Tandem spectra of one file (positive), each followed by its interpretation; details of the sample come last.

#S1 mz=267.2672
picco 55.0549: 0.09 [C4H7+] | picco 57.0706: 0.57 [C4H9+] | picco 67.0548: 0.39 [C5H7+] | picco 69.0703: 0.30 [C5H9+ (C13H26O lost)] | picco 71.0861: 0.47 [C5H11+ (C13H24O lost)] | picco 81.0704: 0.76 [C6H9+ (C12H26O lost)] | picco 83.0860: 0.25 [C6H11+ (C12H24O lost)] | picco 85.1016: 0.10 [C6H13+ (C12H22O lost)] |
picco 95.0858: 1.00 [C7H11+ (C11H24O lost)] | picco 96.0894: 0.04 | picco 97.1016: 0.28 [C7H13+ (C11H22O lost)] | picco 109.1014: 0.47 [C8H13+ (C10H22O lost)] | picco 148.8082: 0.05 | picco 173.1238: 0.04
Assignment: A weak lead: FOH 18:2, C18H34O, [M+H]+. Confidence 0.52. Retention 733 s.

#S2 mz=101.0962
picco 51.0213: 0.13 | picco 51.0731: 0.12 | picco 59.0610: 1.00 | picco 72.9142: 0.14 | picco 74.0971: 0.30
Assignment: Best ion formula, uncertain: C6H13O+. Much of the strong signal is not assigned to this ion. Retention 733 s.

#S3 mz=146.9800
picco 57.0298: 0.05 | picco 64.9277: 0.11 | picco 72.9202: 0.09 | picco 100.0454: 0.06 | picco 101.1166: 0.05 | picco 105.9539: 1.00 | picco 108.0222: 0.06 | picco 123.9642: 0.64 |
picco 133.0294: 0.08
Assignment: Likely inorganic or metal-containing ion. Confidence 0.80. Retention 734 s.

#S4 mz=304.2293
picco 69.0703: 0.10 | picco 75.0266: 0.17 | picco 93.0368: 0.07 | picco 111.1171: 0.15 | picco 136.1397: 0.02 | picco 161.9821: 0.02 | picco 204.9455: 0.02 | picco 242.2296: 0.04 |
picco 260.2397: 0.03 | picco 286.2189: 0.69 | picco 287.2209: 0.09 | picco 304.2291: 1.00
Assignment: Neutral losses: H2O to 286.2189. Ranked ion formulas (unconfirmed): C16H34NO2S+ (score 0.56, explains 73%). Top candidate: [M+H]+ of C16H33NO2S. Assuming C16H34NO2S+: main product ions: 286.2189 C16H32NOS+, 111.1171 C8H15+, 93.0368 C3H9OS+, 75.0266 C3H7S+, 69.0703 C5H9+. Retention 735 s.

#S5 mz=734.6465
picco 55.0548: 0.03 | picco 57.0705: 0.09 [C4H9+] | picco 67.0548: 0.05 [C5H7+] | picco 69.0704: 0.06 [C5H9+] | picco 71.0860: 0.08 [C5H11+] | picco 81.0703: 0.16 [C6H9+] | picco 83.0858: 0.09 [C6H11+] | picco 85.1015: 0.04 |
picco 95.0857: 0.22 [C7H11+] | picco 97.1013: 0.16 [C7H13+] | picco 109.1012: 0.10 [C8H13+] | picco 111.1169: 0.06 [C8H15+] | picco 123.1169: 0.09 [C9H15+] | picco 137.1322: 0.05 [C10H17+] | picco 249.2570: 0.04 [C18H33+] | picco 267.2675: 0.12 [C18H35O+] |
picco 285.2776: 0.10 [C18H37O2+] | picco 341.3032: 1.00 [C21H41O3+] | picco 342.3064: 0.11
Assignment: Best ion formula, uncertain: C42H88NO8+. Another ion of the same compound would help confirm this. Confidence 0.61. Retention 737 s.

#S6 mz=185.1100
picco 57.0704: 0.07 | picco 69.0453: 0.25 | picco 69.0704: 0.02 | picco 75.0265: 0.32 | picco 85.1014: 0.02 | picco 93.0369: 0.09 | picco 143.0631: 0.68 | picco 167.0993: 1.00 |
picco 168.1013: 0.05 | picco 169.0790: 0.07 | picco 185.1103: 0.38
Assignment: Neutral losses: H2O to 167.0993, C3H6 to 143.0631. By mass alone: 69.0453 C3H5N2+, 57.0704 C4H9+. Retention 738 s.

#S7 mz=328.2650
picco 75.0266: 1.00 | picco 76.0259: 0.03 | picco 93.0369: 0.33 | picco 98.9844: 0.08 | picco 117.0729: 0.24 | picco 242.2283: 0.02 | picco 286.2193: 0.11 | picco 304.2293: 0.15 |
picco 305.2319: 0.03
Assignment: Neutral losses: C3H6 to 286.2193. Ranked ion formulas (unconfirmed): C19H38NOS+ (score 0.12, explains 70%). Retention 742 s.

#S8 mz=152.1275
picco 59.0498: 0.10 [C3H7O+ (C3H11NO2 lost)] | picco 73.0653: 1.00 [C4H9O+ (*CCOCC)] | picco 89.0600: 0.48 [C4H9O2+ (C2H9NO lost)] | picco 117.0908: 0.09 [C6H13O2+ (H2O + NH3 lost)] | picco 135.1013: 0.31 [C6H15O3+ (NH3 lost)]
Assignment: [M+NH4]+ of C6H14O3, probably 2-(2-Ethoxyethoxy)ethanol, CCOCCOCCO. Likely class: Organooxygen compounds. Confidence 0.81. Retention 745 s.
Ranked candidates for C6H14O3 [M+NH4]+: 2-(2-Ethoxyethoxy)ethanol, CCOCCOCCO, p=0.81; none of these, p=0.19

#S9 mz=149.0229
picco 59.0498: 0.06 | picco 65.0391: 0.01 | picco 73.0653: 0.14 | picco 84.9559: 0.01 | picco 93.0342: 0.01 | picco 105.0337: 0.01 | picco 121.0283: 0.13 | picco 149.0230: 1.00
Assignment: The ion is C8H5O3+. This scan alone may not settle the call. Retention 745 s.

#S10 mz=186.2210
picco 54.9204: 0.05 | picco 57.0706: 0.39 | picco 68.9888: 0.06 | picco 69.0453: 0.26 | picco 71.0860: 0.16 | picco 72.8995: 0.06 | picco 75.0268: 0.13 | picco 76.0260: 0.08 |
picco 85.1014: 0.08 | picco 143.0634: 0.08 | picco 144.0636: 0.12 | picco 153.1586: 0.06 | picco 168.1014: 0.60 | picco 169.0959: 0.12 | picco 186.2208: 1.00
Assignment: The ion is C12H28N+. Retention 749 s.

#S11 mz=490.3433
picco 50.9071: 0.03 | picco 73.9093: 0.02 | picco 90.0221: 0.04 | picco 113.9364: 0.05 | picco 139.9389: 0.04 | picco 234.0736: 0.04 | picco 246.1039: 0.03 | picco 246.9365: 0.04 |
picco 291.6826: 0.04 | picco 293.7236: 0.04 | picco 305.1302: 0.17 [C17H22O3P+ (C12H27N lost)] | picco 334.3976: 0.04 | picco 361.1907: 1.00 [C21H30O3P+ (C8H19N lost)] | picco 362.1922: 0.14 | picco 417.2553: 0.36 [C25H38O3P+ (C4H11N lost)] | picco 477.6992: 0.04
Assignment: Best ion formula, uncertain: C29H49NO3P+. Confidence 0.52. Retention 749 s.
Ranked candidates for C29H45O3P [M+NH4]+: CC(C)(C)c1ccc(OP(C)(=O)Oc2ccc(C(C)(C)C)cc2C(C)(C)C)c(C(C)(C)C)c1, p=0.24; bis(2,4-ditert-butylphenyl) methyl phosphite, COP(Oc1ccc(C(C)(C)C)cc1C(C)(C)C)Oc1ccc(C(C)(C)C)cc1C(C)(C)C, p=0.07; none of these, p=0.69

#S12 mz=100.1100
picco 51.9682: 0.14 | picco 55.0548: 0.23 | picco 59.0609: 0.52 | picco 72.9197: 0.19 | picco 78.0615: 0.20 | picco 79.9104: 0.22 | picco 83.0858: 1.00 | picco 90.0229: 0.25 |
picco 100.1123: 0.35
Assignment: The ion is C6H14N+. Retention 751 s.

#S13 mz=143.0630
picco 51.9483: 0.02 | picco 52.0767: 0.02 | picco 69.0453: 0.45 [C3H5N2+ (C3H6S lost)] | picco 75.0266: 0.20 [C3H7S+ (C3H4N2 lost)] | picco 93.0370: 0.13 | picco 111.0455: 0.02 | picco 113.9315: 0.03 | picco 143.0632: 1.00 [C6H11N2S+ (precursor)]
Assignment: C6H11N2S+; most likely C6H10N2S as [M+H]+. No structure assigned. This scan alone may not settle the call. Confidence 0.74. Retention 756 s.
Ranked candidates for C6H10N2S [M+H]+: 3-imidazol-1-ylpropane-1-thiol, SCCCn1ccnc1, p=0.39; none of these, p=0.61

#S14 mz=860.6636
picco 63.9869: 0.03 | picco 69.0703: 0.05 [C5H9+] | picco 71.0860: 0.15 [C5H11+] | picco 73.0650: 0.05 [C4H9O+] | picco 75.0265: 0.04 | picco 79.9563: 0.03 | picco 83.0861: 0.04 | picco 85.1012: 0.05 [C6H13+] |
picco 87.0444: 0.15 [C4H7O2+] | picco 89.0599: 1.00 [C4H9O2+] | picco 90.0218: 0.03 | picco 97.1013: 0.04 [C7H13+] | picco 117.0910: 0.05 [C6H13O2+] | picco 133.0857: 0.44 [C6H13O3+] | picco 135.1271: 0.03 | picco 193.8263: 0.04 |
picco 397.2451: 0.04 | picco 564.6077: 0.04 | picco 667.1012: 0.04
Assignment: [M+NH4]+ of C44H90O14; a weak lead is CCCCCCCCCCCCCCCCCCOCCOCCOCCOCCOCCOCCOCCOCCOCCOCCOCCOCCOCCO or something close to it. Likely class: Organooxygen compounds. Confidence 0.57. Retention 757 s.
Ranked candidates for C44H90O14 [M+NH4]+: CCCCCCCCCCCCCCCCCCOCCOCCOCCOCCOCCOCCOCCOCCOCCOCCOCCOCCOCCO, p=0.57; none of these, p=0.43

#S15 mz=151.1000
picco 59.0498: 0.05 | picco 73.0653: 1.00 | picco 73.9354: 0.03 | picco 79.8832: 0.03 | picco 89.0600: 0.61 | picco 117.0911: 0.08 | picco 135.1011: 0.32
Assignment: No confident match or formula. Retention 760 s.

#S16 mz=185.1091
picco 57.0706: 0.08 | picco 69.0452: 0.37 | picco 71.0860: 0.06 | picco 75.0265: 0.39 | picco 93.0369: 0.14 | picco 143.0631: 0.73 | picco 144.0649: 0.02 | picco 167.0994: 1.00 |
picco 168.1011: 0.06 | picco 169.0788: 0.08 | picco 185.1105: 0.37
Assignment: Neutral losses: H2O to 167.0994, C3H6 to 143.0631. By mass alone: 71.0860 C5H11+, 57.0706 C4H9+. Retention 761 s.

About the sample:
The study covers: Bacteria, Fungi
MS platform: Q Exactive Plus
Study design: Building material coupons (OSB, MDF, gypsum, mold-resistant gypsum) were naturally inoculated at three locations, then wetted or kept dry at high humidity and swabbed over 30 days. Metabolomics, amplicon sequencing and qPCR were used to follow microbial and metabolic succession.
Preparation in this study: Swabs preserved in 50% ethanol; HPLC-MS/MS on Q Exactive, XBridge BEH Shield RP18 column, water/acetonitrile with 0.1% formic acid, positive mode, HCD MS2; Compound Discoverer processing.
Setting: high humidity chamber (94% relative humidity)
Material: building material coupon swab
Project: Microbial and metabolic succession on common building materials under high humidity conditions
